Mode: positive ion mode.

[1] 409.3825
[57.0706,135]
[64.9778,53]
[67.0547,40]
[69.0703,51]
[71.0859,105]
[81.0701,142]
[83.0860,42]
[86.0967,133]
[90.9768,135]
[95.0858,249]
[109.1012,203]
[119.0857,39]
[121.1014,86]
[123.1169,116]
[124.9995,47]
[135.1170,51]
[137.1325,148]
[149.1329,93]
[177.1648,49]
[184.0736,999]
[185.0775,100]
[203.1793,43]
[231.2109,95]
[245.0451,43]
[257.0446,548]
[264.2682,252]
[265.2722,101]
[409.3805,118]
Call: Low-mass fragments fit 149.1329 C11H17+, 137.1325 C10H17+, 135.1170 C10H15+, 123.1169 C9H15+, 109.1012 C8H13+, 95.0858 C7H11+, 86.0967 C5H12N+, 81.0701 C6H9+, 71.0859 C5H11+, 69.0703 C5H9+, 57.0706 C4H9+. Formula: undetermined. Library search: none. Retention 7.7 min.

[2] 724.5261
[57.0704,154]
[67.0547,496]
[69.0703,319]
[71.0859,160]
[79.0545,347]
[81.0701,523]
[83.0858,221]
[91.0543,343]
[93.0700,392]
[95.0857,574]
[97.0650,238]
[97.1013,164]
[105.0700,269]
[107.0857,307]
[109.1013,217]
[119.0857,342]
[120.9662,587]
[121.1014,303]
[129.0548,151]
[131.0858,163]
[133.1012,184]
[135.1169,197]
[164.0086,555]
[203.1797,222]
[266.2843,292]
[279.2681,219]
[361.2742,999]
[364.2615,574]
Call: Tentative composition C41H75NO7P+. Class: Glycerophospholipids. This scan alone may not settle the call. Confidence 0.88. Retention 7.7 min.
Fragment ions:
  364.2615 = C18H39NO4P+
  361.2742 = C23H37O3+
  279.2681 = C19H35O+
  266.2843 = C18H36N+
  203.1797 = C15H23+
  135.1169 = C10H15+
  131.0858 = C10H11+
  129.0548 = C6H9O3+
  119.0857 = C9H11+
  109.1013 = C8H13+
  107.0857 = C8H11+
  105.0700 = C8H9+
  97.1013 = C7H13+
  97.0650 = C6H9O+
  95.0857 = C7H11+
  93.0700 = C7H9+
  91.0543 = C7H7+
  83.0858 = C6H11+
  81.0701 = C6H9+
  79.0545 = C6H7+
  71.0859 = C5H11+
  69.0703 = C5H9+
  67.0547 = C5H7+
  57.0704 = C4H9+

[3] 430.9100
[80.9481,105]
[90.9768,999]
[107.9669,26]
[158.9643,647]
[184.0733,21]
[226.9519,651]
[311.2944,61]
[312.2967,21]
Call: Likely inorganic or metal-containing ion. Confidence 0.80. Retention 7.7 min.

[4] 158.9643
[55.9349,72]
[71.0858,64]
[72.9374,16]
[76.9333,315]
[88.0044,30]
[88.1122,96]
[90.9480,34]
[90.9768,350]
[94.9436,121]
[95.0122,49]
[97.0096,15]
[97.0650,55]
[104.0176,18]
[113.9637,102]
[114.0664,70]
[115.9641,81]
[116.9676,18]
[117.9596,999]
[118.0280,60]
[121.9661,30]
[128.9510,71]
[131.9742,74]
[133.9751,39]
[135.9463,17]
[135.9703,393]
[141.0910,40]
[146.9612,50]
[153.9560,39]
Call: Likely inorganic or metal-containing ion. Confidence 0.80. Retention 7.7 min.

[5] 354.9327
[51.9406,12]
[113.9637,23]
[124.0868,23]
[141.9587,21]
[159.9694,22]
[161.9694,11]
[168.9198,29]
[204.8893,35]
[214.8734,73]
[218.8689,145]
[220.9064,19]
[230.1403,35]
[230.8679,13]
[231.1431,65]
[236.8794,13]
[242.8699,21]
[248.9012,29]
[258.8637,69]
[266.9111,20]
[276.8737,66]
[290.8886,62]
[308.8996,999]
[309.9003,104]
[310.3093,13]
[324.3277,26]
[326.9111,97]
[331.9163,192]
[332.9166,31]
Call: Likely inorganic or metal-containing ion. Confidence 0.80. Retention 7.7 min.

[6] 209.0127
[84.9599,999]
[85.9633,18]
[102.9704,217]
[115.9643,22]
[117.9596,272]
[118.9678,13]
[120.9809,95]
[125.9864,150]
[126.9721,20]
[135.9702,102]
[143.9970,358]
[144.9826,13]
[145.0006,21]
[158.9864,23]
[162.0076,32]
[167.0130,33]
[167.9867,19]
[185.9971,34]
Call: Likely inorganic or metal-containing ion. Confidence 0.80. Retention 7.7 min.

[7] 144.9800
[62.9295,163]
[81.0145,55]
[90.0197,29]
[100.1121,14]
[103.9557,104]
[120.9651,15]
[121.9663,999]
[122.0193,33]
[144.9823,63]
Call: Likely inorganic or metal-containing ion. This scan alone may not settle the call. Confidence 0.78. Retention 7.7 min.

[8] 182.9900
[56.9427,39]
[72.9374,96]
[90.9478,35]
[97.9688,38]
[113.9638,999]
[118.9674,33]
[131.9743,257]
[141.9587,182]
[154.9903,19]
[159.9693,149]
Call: Likely inorganic or metal-containing ion. Confidence 0.80. Retention 7.7 min.

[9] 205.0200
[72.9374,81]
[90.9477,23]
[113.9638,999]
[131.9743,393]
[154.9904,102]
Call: Likely inorganic or metal-containing ion. Confidence 0.80. Retention 7.7 min.

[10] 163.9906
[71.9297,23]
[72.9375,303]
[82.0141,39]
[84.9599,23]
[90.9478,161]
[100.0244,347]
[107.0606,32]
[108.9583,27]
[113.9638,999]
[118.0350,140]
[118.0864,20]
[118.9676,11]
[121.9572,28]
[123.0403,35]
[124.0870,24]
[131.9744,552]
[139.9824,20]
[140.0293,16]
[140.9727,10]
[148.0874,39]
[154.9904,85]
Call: Likely inorganic or metal-containing ion. Confidence 0.80. Retention 7.7 min.

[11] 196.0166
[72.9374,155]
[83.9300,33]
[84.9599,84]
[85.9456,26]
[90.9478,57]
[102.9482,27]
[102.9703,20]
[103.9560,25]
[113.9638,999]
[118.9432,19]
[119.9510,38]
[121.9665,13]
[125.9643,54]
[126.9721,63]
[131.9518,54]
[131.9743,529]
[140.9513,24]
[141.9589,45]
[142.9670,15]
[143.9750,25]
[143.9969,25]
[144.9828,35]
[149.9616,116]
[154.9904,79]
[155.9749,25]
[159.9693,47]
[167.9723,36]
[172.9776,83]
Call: Likely inorganic or metal-containing ion. Confidence 0.80. Retention 7.7 min.

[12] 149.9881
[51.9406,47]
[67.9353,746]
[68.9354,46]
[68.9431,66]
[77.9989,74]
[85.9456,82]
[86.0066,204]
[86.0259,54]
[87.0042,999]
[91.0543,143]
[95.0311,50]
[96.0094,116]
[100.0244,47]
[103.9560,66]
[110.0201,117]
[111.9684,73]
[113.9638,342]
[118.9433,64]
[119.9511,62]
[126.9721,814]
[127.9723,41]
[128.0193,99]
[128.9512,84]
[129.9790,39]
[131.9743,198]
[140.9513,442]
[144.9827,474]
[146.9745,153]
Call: Likely inorganic or metal-containing ion. Confidence 0.80. Retention 7.7 min.

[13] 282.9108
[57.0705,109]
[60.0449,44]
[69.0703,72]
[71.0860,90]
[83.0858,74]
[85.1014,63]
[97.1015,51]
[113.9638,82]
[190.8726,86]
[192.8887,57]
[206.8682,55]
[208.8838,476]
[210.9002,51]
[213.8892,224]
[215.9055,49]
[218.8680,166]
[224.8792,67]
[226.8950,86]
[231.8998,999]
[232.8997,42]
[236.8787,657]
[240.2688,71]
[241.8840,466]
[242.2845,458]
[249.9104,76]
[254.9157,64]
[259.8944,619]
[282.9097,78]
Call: Likely inorganic or metal-containing ion. Confidence 0.80. Retention 7.8 min.

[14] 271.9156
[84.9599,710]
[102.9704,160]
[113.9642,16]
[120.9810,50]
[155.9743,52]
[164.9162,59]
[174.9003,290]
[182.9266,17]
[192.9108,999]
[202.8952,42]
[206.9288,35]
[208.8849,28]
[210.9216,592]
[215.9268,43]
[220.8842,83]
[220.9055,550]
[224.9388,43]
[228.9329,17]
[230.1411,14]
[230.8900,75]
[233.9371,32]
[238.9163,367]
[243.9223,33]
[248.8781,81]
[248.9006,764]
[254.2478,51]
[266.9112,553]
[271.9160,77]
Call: Likely inorganic or metal-containing ion. Confidence 0.80. Retention 7.8 min.

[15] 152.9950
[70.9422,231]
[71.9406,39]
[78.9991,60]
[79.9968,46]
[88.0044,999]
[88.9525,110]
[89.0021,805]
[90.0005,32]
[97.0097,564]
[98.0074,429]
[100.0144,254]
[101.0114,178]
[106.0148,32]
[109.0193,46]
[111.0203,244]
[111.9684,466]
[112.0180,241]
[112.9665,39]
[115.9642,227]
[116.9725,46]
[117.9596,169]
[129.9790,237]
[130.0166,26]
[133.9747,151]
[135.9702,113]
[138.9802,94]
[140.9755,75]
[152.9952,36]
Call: Likely inorganic or metal-containing ion. This scan alone may not settle the call. Confidence 0.78. Retention 7.8 min.

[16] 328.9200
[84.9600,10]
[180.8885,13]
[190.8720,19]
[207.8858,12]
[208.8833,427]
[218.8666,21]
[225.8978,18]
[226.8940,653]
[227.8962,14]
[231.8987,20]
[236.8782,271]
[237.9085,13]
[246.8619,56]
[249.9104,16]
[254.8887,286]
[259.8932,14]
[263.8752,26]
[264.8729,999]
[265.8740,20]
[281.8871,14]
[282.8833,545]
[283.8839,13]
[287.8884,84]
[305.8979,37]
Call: Likely inorganic or metal-containing ion. Confidence 0.80. Retention 7.8 min.

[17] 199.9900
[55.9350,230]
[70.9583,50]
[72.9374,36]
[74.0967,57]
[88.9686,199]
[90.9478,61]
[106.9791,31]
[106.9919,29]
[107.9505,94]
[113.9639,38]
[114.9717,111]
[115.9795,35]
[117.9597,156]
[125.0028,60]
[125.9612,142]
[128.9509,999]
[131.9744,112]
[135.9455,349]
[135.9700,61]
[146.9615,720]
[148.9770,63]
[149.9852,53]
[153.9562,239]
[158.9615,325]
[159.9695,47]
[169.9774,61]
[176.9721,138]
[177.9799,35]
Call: Likely inorganic or metal-containing ion. Confidence 0.80. Retention 7.8 min.

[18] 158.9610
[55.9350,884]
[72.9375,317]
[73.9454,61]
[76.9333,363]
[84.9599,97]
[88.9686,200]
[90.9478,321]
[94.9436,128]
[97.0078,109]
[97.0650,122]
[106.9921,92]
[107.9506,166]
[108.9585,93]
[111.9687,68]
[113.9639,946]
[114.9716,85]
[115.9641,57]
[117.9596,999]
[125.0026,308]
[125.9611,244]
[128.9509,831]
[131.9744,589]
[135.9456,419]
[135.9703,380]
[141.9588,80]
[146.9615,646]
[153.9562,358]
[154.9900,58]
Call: Likely inorganic or metal-containing ion. Confidence 0.80. Retention 7.8 min.

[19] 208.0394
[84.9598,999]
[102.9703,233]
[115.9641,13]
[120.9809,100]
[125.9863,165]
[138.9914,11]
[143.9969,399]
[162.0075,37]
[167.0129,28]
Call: Probably not a sample metabolite as such: calcium adduct ion, CaC7H10N3O2+. Confidence 0.80. Retention 7.8 min.

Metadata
Organism or sample type: Homo sapiens
MS platform: Q Exactive
Method: C18 positive ESI, Q Exactive
Material: nasal cavity
Extract: ethanol-water (9:1)
Clinical group: healthy
Data set: Amerindians UrbanizationGradient
Tags: feces, urine, skin, urban
